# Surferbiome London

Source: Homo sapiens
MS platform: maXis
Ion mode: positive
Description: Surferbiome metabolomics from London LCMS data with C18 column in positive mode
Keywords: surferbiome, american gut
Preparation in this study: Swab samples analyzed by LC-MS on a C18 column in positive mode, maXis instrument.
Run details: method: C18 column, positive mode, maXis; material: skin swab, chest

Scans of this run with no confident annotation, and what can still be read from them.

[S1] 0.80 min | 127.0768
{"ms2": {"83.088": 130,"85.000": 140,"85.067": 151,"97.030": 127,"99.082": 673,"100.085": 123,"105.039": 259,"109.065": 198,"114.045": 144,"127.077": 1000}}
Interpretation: Precursor loses H2O to 109.065, CO to 99.082, C2H2O to 85.067. Fragments with one fitting formula: 109.065 C7H9O+. No formula scored well. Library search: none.

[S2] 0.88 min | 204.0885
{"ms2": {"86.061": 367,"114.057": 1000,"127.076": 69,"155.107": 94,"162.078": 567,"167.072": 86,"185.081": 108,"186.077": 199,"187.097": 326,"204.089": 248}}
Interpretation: Precursor loses H2O to 186.077, C2H2O to 162.078. No formula scored well. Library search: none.

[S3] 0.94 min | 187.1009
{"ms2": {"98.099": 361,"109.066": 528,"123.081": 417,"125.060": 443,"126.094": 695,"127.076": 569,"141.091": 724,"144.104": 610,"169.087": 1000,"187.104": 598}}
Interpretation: No formula scored well. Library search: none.

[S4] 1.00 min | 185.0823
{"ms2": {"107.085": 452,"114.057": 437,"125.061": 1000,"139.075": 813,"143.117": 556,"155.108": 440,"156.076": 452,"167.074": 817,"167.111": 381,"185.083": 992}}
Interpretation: Precursor loses CH2O2 to 139.075, C2H4O2 to 125.061. Fragments with one fitting formula: 107.085 C8H11+. No formula scored well. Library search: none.

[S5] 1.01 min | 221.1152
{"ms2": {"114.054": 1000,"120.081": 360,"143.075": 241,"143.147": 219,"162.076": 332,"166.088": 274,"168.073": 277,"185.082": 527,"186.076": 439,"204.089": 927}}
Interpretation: Precursor loses H2O + NH3 to 186.076. No formula scored well. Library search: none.

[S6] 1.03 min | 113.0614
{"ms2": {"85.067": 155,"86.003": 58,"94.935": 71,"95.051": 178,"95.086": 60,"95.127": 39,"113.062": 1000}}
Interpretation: Precursor loses H2O to 95.051, CO to 85.067. No formula scored well. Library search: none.

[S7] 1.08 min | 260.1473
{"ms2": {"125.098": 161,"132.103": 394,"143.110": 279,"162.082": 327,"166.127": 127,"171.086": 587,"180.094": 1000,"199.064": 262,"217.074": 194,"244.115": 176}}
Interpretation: Fragments with one fitting formula: 171.086 C6H11N4O2+. No formula scored well. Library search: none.

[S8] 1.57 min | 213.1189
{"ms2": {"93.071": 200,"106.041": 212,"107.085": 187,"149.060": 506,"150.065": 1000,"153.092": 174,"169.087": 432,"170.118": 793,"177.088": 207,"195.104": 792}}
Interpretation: No formula scored well. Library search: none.

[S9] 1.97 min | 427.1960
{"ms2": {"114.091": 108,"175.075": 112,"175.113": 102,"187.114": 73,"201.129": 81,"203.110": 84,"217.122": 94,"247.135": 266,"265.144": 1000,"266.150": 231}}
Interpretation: Fragments with one fitting formula: 114.091 C6H12NO+. No formula scored well. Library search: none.

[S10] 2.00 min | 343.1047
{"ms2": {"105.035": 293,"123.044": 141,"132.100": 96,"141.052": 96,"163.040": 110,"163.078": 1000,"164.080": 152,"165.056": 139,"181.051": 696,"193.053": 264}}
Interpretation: Precursor loses C6H10O5 to 181.051, C6H12O6 to 163.040. Fragments with one fitting formula: 123.044 C7H7O2+. No formula scored well. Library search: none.

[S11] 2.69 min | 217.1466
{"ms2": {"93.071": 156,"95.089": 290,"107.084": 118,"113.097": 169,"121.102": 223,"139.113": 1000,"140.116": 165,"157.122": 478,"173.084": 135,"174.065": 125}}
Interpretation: No formula scored well. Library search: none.

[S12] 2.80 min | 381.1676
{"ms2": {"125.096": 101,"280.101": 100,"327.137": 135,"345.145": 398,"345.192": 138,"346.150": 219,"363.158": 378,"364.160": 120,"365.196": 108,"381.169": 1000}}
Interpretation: Precursor loses 2 H2O to 345.145. Fragments with one fitting formula: 125.096 C8H13O+. No formula scored well. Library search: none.

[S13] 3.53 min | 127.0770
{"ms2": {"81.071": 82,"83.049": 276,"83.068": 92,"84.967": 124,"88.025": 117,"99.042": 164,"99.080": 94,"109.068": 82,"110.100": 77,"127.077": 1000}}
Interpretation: Precursor loses CH2O2 to 81.071. Fragments with one fitting formula: 99.080 C6H11O+, 83.049 C5H7O+. No formula scored well. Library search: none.

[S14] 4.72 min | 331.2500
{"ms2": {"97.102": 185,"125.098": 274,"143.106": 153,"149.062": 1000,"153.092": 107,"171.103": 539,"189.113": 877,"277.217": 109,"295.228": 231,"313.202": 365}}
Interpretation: Precursor loses 2 H2O to 295.228, 3 H2O to 277.217. No formula scored well. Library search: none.

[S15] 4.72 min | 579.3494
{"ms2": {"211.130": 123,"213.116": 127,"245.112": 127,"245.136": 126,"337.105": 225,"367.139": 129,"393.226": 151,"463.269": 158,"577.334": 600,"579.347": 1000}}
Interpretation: No formula scored well. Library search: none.

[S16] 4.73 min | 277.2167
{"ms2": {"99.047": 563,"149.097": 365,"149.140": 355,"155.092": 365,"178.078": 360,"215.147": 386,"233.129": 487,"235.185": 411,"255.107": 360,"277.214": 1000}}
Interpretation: Ion formula probably C18H29O2+. This spectrum alone may not be enough to confirm it. Some main peaks are unassigned, so the spectrum may be mixed.

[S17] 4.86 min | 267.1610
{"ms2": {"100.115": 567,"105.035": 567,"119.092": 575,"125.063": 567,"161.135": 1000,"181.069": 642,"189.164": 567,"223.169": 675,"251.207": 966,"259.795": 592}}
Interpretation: Ion formula probably C15H23O4+. A better scan would help confirm this.

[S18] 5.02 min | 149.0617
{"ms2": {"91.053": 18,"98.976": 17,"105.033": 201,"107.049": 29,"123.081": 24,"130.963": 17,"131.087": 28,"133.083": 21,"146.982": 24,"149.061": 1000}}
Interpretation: Fragments with one fitting formula: 107.049 C7H7O+. No formula scored well. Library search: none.

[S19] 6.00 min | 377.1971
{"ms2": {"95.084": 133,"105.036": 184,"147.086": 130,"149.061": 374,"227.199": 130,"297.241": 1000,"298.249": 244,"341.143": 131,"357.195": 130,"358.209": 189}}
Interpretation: Ion formula probably C16H34NaO6S+. This ion alone may not settle the call.

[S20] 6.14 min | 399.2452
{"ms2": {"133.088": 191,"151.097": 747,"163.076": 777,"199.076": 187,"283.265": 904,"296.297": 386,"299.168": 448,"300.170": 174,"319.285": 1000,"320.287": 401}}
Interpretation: Precursor loses SO3 to 319.285. No formula scored well. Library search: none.

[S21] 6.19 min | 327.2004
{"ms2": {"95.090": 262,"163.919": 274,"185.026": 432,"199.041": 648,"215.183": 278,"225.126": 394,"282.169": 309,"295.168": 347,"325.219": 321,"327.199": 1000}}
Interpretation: Ion formula probably C14H31O8+. This spectrum alone may not be enough to confirm it. Some main peaks are unassigned, so the spectrum may be mixed.

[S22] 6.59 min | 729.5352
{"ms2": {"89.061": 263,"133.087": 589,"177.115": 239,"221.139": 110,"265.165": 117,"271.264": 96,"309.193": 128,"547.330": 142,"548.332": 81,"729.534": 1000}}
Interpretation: No formula scored well. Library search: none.

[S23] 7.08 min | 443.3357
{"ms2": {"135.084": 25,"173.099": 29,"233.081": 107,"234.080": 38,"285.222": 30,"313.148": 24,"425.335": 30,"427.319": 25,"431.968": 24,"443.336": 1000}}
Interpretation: No formula scored well. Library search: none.

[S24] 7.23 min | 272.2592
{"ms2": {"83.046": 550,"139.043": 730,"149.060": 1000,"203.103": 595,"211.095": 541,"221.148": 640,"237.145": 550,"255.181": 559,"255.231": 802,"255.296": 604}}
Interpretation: Composition C16H34NO2+; not identified further. Some main peaks are unassigned, so the spectrum may be mixed.

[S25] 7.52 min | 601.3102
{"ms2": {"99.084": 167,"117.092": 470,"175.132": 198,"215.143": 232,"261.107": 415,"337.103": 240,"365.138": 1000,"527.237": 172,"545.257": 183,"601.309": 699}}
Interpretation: No formula scored well. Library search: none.

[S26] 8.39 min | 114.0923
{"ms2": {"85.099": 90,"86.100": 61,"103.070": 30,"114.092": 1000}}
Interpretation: Ion formula probably C6H12NO+. This ion alone may not settle the call.
